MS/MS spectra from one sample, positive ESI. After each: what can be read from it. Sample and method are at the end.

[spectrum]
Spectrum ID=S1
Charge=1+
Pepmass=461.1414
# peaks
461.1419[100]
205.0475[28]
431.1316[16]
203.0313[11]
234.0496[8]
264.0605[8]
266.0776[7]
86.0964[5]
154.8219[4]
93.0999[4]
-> Mass differences fit CH2O to 431.1316. Low-mass fragments fit 86.0964 C5H12N+. Elutes at 2.3 min.

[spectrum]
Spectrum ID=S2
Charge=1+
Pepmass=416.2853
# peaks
89.0599[100] = C4H9O2+
133.0860[85] = C6H13O3+
371.2279[50] = C16H35O9+ (C2H7N lost)
177.1123[31] = C8H17O4+
416.2858[12] = C18H42NO9+ (precursor)
283.1756[6] = C12H27O7+
221.1390[4] = C10H21O5+
327.2015[4]
87.0442[4]
107.0704[2]
239.1491[2]
131.0703[1]
73.0652[1]
195.1225[1]
175.0964[1]
-> Likely formula C18H38O9 ([M+NH4]+, ion C18H42NO9+). Confidence 0.84. Elutes at 2.3 min.
Possible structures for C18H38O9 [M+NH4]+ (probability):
3,6,9,12,15,18,21,24-octaoxahexacosan-1-ol, CCOCCOCCOCCOCCOCCOCCOCCOCCO 0.41
something else 0.59

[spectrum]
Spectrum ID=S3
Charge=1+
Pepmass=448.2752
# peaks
87.0442[100] = C4H7O2+
89.0598[23] = C4H9O2+
113.0597[14] = C6H9O2+
131.0704[13] = C6H11O3+
133.0860[11] = C6H13O3+
219.1237[5] = C10H19O5+
175.0962[4] = C8H15O4+
95.0491[4] = C6H7O+
73.0288[4]
177.1127[3]
117.0911[3]
395.2279[3]
157.0860[3]
201.1126[3]
73.0651[2]
59.0496[2]
69.0339[2]
289.1642[1]
251.0857[1]
250.0834[1]
-> Tentative composition C18H42NO11+. Confidence 0.66. Elutes at 2.4 min.

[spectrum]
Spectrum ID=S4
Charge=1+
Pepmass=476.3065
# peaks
87.0442[100] = C4H7O2+
89.0598[31] = C4H9O2+ (*CCOCCO)
113.0599[24] = C6H9O2+
133.0863[19] = C6H13O3+ (*CCOCCOCCO)
131.0703[13] = C6H11O3+
250.0821[11]
395.2305[10]
476.3094[9] = C20H46NO11+ (precursor)
205.0464[9]
219.1241[8]
177.1116[7] = C8H17O4+ (*CCOCCOCCOCCO)
176.1444[6] = C12H18N+
131.0572[6]
228.2886[6]
173.8210[6]
67.9673[5]
-> Likely decaethylene glycol, OCCOCCOCCOCCOCCOCCOCCOCCOCCOCCO (C20H42O11, [M+NH4]+). Confidence 0.71. Elutes at 2.4 min.
Possible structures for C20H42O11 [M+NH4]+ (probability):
decaethylene glycol, OCCOCCOCCOCCOCCOCCOCCOCCOCCOCCO 0.71
COC(COCCOCCOCCOCCOCCOCCOCCOCCO)OC 0.03
something else 0.26

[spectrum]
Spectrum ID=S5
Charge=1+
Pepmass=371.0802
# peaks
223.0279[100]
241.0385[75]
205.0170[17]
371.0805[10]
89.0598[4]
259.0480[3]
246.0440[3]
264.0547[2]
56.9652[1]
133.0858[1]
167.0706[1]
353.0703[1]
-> Reads as metal adduct ion. Confidence 0.79. Elutes at 2.4 min.

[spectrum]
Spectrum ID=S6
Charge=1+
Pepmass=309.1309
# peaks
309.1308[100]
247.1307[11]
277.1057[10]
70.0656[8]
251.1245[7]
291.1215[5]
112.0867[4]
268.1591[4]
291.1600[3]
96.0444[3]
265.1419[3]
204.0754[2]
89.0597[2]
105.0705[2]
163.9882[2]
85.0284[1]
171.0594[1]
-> Mass differences fit H2O to 291.1215, CH4O to 277.1057, CO2 to 265.1419. Tentative formulas, best first: C12H17N6O4+ 0.88. The first would be C12H16N6O4 as [M+H]+. If C12H17N6O4+: assigned ions: 291.1215 C12H15N6O3+, 277.1057 C11H13N6O3+, 265.1419 C11H17N6O2+, 251.1245 C10H15N6O2+, 247.1307 C11H15N6O+, 112.0867 C5H10N3+, 105.0705 C8H9+, 96.0444 C5H6NO+, 89.0597 C4H9O2+, 85.0284 C4H5O2+, 70.0656 C4H8N+. Elutes at 2.4 min.

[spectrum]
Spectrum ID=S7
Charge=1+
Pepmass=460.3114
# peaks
89.0598[100] = C4H9O2+
133.0860[83] = C6H13O3+
415.2539[32] = C18H39O10+ (C2H7N lost)
177.1122[26] = C8H17O4+
460.3120[11] = C20H46NO10+ (precursor)
87.0442[6] = C4H7O2+
221.1387[5] = C10H21O5+
371.2264[3]
283.1758[3]
327.2020[3]
107.0705[2]
131.0707[2]
175.0967[2]
239.1497[1]
73.0651[1]
103.0391[1]
-> Tentatively PEG-10EO, CCOCCOCCOCCOCCOCCOCCOCCOCCOCCO (C20H42O10, [M+NH4]+). Confidence 0.55. Elutes at 2.5 min.
Possible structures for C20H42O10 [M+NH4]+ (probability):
PEG-10EO, CCOCCOCCOCCOCCOCCOCCOCCOCCOCCO 0.55
something else 0.45

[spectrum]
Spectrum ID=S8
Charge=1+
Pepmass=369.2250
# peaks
369.2256[100] = C18H34NaO6+ (precursor)
351.2152[11] = C18H32NaO5+ (H2O lost)
235.0945[4]
351.1779[3]
123.0555[1]
141.0658[1]
80.8810[1]
70.0655[1]
177.8347[1]
74.9449[1]
86.0268[1]
59.9329[1]
-> The ion is C18H34NaO6+. A better scan would help confirm this. Confidence 0.95. Elutes at 2.5 min.

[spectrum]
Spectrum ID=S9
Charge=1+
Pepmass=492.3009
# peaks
87.0442[100] = C4H7O2+
89.0599[29] = C4H9O2+
113.0597[20] = C6H9O2+
133.0860[16] = C6H13O3+
131.0704[13] = C6H11O3+
175.0968[5] = C8H15O4+
73.0289[5] = C3H5O2+
95.0493[4] = C6H7O+
157.0860[4] = C8H13O3+
73.0651[4] = C4H9O+
177.1125[4] = C8H17O4+
117.0910[4]
439.2519[3]
219.1239[3]
59.0497[3]
201.1122[2]
245.1375[2]
97.0649[2]
69.0337[2]
431.4851[1]
243.8006[1]
141.1855[1]
228.9988[1]
129.0561[1]
-> [M+NH4]+ of C20H42O12; a weak lead is OCCOCCOCCOCCOCCOOCCOCCOCCOCCOCCO or something close to it. Confidence 0.52. Elutes at 2.5 min.
Possible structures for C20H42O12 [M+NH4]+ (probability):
OCCOCCOCCOCCOCCOOCCOCCOCCOCCOCCO 0.20
something else 0.80

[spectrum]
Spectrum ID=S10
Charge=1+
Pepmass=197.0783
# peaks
197.0788[100] = C8H14NaO4+ (precursor)
151.0392[24]
179.1064[14]
151.1116[13]
179.0703[13]
137.0962[12]
109.1013[12]
137.0598[11] = C8H9O2+ (H5NaO2 lost)
109.0651[9] = C7H9O+ (CH5NaO3 lost)
73.0285[8] = C3H5O2+
125.0598[8] = C7H9O2+ (CH5NaO2 lost)
71.0495[7] = C4H7O+
133.1012[7]
99.0442[6] = C5H7O2+ (C3H7NaO2 lost)
95.0857[6] = C7H11+
119.0857[6]
95.0493[6] = C6H7O+
81.0700[5] = C6H9+
56.9653[5]
69.0338[5] = C4H5O+
97.0652[5] = C6H9O+
161.0968[4]
107.0856[4]
121.1014[4]
123.0803[4] = C8H11O+ (H3NaO3 lost)
151.0753[3]
93.0700[3] = C7H9+
91.0543[3] = C7H7+
127.0756[3] = C7H11O2+ (CH3NaO2 lost)
67.0546[3] = C5H7+
169.1222[3]
69.0702[3] = C5H9+
55.0183[3] = C3H3O+
139.0763[3] = C8H11O2+ (H3NaO2 lost)
165.0547[2]
129.0541[2] = C6H9O3+ (C2H5NaO lost)
-> Tentative composition C8H14NaO4+. Confidence 0.76. Elutes at 2.5 min.
Possible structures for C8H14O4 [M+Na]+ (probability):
Suberic acid, O=C(O)CCCCCCC(=O)O 0.13
something else 0.87

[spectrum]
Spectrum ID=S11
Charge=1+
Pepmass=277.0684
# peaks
277.0687[100] = C12H14NaO6+ (precursor)
129.0523[78] = C4H10NaO3+
136.0759[7]
86.0966[3]
259.0934[3]
213.0434[3]
231.0546[2]
107.0492[2]
120.0807[2]
204.1383[1]
249.1604[1]
-> Tentatively 2-[2-(2-hydroxyethoxy)ethoxycarbonyl]benzoic acid, O=C(O)c1ccccc1C(=O)OCCOCCO (C12H14O6, [M+Na]+). Class: Benzene and substituted derivatives. A better scan would help confirm this. Confidence 0.50. Elutes at 2.5 min.
Possible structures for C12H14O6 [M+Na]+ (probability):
2-[2-(2-hydroxyethoxy)ethoxycarbonyl]benzoic acid, O=C(O)c1ccccc1C(=O)OCCOCCO 0.50
something else 0.50

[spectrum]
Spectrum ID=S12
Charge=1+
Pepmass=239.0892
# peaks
239.0893[100] = C10H16NaO5+ (precursor)
165.0890[12] = C8H14NaO2+ (C2H2O3 lost)
111.0806[11] = C7H11O+
221.1365[5]
89.0598[4] = C4H9O2+
179.1067[3]
181.0862[3] = C10H13O3+ (H3NaO2 lost)
109.0648[3] = C7H9O+
221.1171[3]
137.0962[2] = C9H13O+
151.1120[2]
181.1224[2]
161.0963[2]
99.0440[2] = C5H7O2+
95.0496[2] = C6H7O+
123.0803[2] = C8H11O+
95.0855[2] = C7H11+
193.1347[2]
221.1553[2]
151.0757[2] = C9H11O2+ (CH5NaO3 lost)
175.1114[2]
107.0858[1] = C8H11+
135.0805[1] = C9H11O+
139.1230[1]
163.0751[1] = C10H11O2+ (H5NaO3 lost)
177.0536[1]
97.0647[1] = C6H9O+
144.0809[1]
203.1059[1]
193.0846[1] = C9H14NaO3+ (CH2O2 lost)
125.0595[1] = C7H9O2+
139.0764[1] = C8H11O2+
163.0041[1]
153.0915[1] = C9H13O2+ (CH3NaO3 lost)
125.0958[1] = C8H13O+
81.0699[1] = C6H9+
-> Likely formula C10H16O5 ([M+Na]+, ion C10H16NaO5+). Confidence 0.72. Elutes at 2.5 min.

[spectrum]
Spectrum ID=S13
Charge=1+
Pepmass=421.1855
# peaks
175.0755[100] = C11H11O2+
167.0705[65] = C9H11O3+
181.0862[55] = C10H13O3+
347.1474[39]
301.1081[27] = C17H17O5+
346.1409[25] = C19H22O6+•
219.0653[23] = C12H11O4+
147.0443[22] = C9H7O2+
421.1853[20] = C22H29O8+ (precursor)
153.0544[18] = C8H9O3+
297.1118[16]
329.1358[15]
137.0596[14] = C8H9O2+
157.0651[13] = C11H9O+
149.0600[13] = C9H9O2+
107.0494[12] = C7H7O+
403.1413[12]
345.1339[11] = C19H21O6+ (C3H8O2 lost)
271.0974[11] = C16H15O4+
163.0756[10] = C10H11O2+
269.0795[10]
121.0645[9] = C8H9O+
122.0709[9]
243.1014[9] = C15H15O3+
303.1231[9] = C17H19O5+
123.0447[8] = C7H7O2+
180.0763[8]
129.0696[8] = C10H9+
193.0865[8] = C11H13O3+
279.1025[8]
268.9236[8]
165.0550[8] = C9H9O3+
179.0697[7] = C10H11O3+
332.1214[7]
131.0492[7] = C9H7O+
191.1040[7]
-> Likely formula C22H28O8 ([M+H]+, ion C22H29O8+). Confidence 0.83. Elutes at 2.5 min.

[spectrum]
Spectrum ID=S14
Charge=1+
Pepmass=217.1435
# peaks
97.1012[100] = C7H13+
217.1435[97] = C11H21O4+ (precursor)
125.0962[59] = C8H13O+ (C3H8O3 lost)
55.0548[54] = C4H7+
83.0857[38] = C6H11+
107.0856[36] = C8H11+
79.0545[35] = C6H7+
57.0340[26] = C3H5O+
155.0703[24] = C8H11O3+ (C3H10O lost)
81.0701[17] = C6H9+
67.0546[15] = C5H7+
69.0702[14] = C5H9+
111.0441[10] = C6H7O2+
83.0493[10] = C5H7O+
173.0810[10] = C8H13O4+ (C3H8 lost)
143.1068[7] = C8H15O2+ (C3H6O2 lost)
69.0338[5] = C4H5O+
55.0184[4] = C3H3O+
101.0597[4]
129.0546[3]
199.0634[3]
101.0962[3]
95.0855[2]
59.0496[2]
199.0952[2]
89.0597[2]
85.0649[2]
87.0442[1]
-> A weak lead: MG 8:0;O, C11H22O5, [M+H-H2O]+. Confidence 0.78. Elutes at 2.5 min.

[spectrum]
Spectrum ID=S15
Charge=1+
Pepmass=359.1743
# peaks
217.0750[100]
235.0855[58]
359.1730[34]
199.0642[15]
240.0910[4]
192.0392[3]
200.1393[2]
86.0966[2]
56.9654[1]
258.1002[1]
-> Reads as metal adduct ion. Confidence 0.77. Elutes at 2.5 min.

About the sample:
Species: Homo sapiens
Instrument: Q Exactive
This injection: method: C18 reverse phase, positive ESI, Q Exactive; treatment: bacteriophage therapy with antibiotics; time: day 25; material: feces swab; clinical group: Staphylococcus aureus device infection; extract: ethanol-water (9:1)
Title: Bacteriophage
Keywords: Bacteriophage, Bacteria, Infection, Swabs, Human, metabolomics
